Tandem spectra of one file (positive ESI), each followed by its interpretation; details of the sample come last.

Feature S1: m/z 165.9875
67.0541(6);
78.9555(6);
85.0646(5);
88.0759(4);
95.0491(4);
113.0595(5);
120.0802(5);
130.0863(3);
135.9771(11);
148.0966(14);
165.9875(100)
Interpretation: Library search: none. Formula: undetermined. Precursor loses CH2O to 135.9771. RT 1.5 min.

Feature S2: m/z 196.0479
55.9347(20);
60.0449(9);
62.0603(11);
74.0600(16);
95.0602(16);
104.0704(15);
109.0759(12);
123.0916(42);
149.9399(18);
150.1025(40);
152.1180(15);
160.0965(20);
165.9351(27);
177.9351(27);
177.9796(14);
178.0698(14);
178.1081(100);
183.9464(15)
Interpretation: Best ion formula, uncertain: C6H11KN3O2+. This ion alone may not settle the call. RT 1.5 min.

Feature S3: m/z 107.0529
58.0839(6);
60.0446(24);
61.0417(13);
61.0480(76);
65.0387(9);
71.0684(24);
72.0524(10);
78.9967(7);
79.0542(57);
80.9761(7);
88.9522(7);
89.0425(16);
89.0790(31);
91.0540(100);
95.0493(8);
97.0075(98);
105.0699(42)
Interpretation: Best ion formula, uncertain: C3H8NO3+. What was isolated is the M+1 isotope of that ion. RT 1.5 min.

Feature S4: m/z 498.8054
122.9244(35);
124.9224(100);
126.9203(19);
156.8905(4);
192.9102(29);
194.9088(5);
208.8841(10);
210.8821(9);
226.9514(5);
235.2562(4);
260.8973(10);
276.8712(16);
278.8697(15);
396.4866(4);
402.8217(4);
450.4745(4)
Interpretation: Likely inorganic or metal-containing ion. RT 1.4 min.

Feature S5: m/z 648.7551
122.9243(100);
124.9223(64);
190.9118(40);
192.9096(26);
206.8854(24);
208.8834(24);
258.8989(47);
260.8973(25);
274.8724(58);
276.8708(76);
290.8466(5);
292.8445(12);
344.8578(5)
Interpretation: Likely inorganic or metal-containing ion. RT 1.5 min.

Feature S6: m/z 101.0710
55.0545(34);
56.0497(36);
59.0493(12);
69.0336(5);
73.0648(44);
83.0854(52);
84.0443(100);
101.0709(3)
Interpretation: C4H9N2O+; most likely C4H8N2O as [M+H]+. No structure assigned. RT 1.6 min.
Annotated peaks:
  m/z 101.0709 precursor
  m/z 84.0443 C4H6NO+
  m/z 59.0493 C3H7O+
  m/z 56.0497 C3H6N+

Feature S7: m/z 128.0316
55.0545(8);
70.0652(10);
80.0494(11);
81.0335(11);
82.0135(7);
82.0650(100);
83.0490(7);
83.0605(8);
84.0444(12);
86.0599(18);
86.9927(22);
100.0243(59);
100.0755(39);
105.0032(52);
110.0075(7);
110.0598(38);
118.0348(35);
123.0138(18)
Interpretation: Ion formula C3H7NNaO3+; adduct and structure open. This ion alone may not settle the call. RT 1.5 min.

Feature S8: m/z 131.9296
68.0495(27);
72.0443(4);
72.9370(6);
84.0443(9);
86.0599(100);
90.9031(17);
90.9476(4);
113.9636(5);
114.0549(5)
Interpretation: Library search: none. Formula: undetermined. RT 1.6 min.

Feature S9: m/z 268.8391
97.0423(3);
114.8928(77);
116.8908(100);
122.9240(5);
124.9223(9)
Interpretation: Likely inorganic or metal-containing ion. RT 1.5 min.

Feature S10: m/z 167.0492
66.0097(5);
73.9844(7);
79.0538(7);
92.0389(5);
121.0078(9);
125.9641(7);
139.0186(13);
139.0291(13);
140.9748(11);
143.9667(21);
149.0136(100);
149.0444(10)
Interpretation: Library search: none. Formula: undetermined. Precursor loses C2H4 to 139.0186. RT 1.1 min.

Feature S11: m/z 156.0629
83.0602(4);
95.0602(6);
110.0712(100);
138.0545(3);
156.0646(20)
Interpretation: Best ion formula, uncertain: C5H11NNaO3+. RT 1.5 min.

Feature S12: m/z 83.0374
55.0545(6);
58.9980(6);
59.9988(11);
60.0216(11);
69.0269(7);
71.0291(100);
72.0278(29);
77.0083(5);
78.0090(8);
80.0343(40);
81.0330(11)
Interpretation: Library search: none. Formula: undetermined. RT 1.2 min.

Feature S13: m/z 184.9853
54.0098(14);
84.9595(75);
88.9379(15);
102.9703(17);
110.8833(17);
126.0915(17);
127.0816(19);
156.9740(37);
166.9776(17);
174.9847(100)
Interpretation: Likely inorganic or metal-containing ion. RT 1.3 min.

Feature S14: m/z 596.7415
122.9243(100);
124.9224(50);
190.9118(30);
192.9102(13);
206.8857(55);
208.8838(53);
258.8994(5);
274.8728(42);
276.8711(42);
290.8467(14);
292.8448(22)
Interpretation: Likely inorganic or metal-containing ion. RT 1.4 min.

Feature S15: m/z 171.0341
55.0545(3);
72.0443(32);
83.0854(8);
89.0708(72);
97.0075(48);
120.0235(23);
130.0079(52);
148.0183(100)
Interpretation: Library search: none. Formula: undetermined. RT 1.2 min.

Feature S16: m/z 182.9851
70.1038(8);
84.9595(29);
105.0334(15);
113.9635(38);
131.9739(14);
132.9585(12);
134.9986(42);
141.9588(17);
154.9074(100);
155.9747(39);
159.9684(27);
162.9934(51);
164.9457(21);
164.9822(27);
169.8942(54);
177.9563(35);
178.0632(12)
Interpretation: Likely inorganic or metal-containing ion. RT 1.3 min.

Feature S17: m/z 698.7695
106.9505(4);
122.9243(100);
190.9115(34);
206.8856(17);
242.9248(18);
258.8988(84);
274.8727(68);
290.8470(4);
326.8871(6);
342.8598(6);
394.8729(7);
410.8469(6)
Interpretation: Likely inorganic or metal-containing ion. RT 1.4 min.

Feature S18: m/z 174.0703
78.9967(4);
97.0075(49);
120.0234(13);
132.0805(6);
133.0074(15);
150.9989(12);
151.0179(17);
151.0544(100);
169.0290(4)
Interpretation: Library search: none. Formula: undetermined. RT 1.2 min.

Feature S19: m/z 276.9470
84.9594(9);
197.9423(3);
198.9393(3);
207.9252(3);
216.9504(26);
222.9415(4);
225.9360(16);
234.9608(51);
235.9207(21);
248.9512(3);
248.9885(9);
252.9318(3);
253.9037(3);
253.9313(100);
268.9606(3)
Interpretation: Likely inorganic or metal-containing ion. RT 1.3 min.

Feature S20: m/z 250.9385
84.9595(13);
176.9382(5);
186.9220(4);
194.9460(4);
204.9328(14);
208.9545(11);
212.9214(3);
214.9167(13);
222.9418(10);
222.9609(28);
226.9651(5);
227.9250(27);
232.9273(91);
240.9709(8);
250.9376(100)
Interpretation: Likely inorganic or metal-containing ion. RT 1.3 min.

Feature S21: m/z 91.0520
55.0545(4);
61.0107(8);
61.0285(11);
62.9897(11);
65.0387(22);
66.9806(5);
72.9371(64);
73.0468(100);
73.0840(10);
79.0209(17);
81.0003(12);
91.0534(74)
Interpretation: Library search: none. Formula: undetermined. Fragments with one fitting formula: 61.0285 C2H5O2+. RT 1.6 min.

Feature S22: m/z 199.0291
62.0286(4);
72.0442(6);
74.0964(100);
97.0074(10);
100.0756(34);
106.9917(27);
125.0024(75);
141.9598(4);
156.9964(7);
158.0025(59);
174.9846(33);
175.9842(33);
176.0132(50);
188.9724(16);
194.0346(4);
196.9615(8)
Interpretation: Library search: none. Formula: undetermined. Fragments with one fitting formula: 72.0442 C3H6NO+. RT 1.2 min.

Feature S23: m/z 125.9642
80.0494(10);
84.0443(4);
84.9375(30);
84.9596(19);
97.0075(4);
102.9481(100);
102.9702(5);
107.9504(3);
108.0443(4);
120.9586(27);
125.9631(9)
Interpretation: Likely inorganic or metal-containing ion. A better scan would help confirm this. RT 1.1 min.

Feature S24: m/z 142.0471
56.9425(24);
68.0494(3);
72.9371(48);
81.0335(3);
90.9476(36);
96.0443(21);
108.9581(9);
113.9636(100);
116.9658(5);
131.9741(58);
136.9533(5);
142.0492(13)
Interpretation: Likely inorganic or metal-containing ion. RT 1.6 min.

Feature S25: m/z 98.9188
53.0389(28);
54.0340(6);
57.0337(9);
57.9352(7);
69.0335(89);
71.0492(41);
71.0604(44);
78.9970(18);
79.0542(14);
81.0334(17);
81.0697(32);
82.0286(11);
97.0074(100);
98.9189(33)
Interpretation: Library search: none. Formula: undetermined. RT 1.5 min.

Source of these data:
Source: Homo sapiens
This injection: method: LC-MS/MS positive, data-dependent MS2 setting IE2; treatment: vegan diet; material: stool; extract: lyophilized
Data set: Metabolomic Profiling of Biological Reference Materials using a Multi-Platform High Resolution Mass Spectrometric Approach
